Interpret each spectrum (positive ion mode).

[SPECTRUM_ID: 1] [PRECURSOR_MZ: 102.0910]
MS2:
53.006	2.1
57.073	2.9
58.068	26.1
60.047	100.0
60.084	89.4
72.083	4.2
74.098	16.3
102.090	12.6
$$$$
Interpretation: Ion formula probably C5H12NO+. Eluted at 989 s.

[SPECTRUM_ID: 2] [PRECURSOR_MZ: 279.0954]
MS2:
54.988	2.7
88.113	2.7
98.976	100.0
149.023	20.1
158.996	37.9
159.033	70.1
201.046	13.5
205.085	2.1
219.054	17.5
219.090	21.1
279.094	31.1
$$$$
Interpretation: Likely metal adduct ion. Eluted at 1000 s.

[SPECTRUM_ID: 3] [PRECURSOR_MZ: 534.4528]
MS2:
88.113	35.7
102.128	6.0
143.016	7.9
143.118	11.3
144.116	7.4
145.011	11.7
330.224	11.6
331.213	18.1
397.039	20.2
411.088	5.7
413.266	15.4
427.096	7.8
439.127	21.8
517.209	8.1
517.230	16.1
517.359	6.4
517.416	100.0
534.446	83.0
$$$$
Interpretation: Fragments with one fitting formula: 102.128 C6H16N+, 88.113 C5H14N+. Eluted at 1023 s.

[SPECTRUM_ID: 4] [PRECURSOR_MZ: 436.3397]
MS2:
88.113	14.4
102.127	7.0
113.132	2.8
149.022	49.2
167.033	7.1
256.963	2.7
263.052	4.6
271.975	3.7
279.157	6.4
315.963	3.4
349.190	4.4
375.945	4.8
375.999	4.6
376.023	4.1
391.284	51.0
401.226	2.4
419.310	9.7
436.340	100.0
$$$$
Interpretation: Ranked ion formulas (unconfirmed): C24H47NNaO4+, score 0.11. Mass differences fit C2H7N to 391.284. Fragments with one fitting formula: 113.132 C8H17+, 102.127 C6H16N+, 88.113 C5H14N+. Eluted at 1033 s.

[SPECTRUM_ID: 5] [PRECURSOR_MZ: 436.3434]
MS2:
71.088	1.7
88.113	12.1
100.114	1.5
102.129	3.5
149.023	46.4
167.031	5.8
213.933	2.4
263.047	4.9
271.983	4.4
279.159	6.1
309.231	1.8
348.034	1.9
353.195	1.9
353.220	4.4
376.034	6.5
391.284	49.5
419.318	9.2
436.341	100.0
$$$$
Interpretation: Mass differences fit NH3 to 419.318, C2H7N to 391.284. Fragments with one fitting formula: 102.129 C6H16N+, 88.113 C5H14N+. Eluted at 1067 s.

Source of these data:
Organism or sample type: Rattus norvegicus
Study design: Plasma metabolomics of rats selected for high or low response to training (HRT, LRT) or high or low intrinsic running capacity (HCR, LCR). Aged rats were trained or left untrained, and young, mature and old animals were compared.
Sample metadata: method: RP LC-QTOF; material: lipid standards
Title: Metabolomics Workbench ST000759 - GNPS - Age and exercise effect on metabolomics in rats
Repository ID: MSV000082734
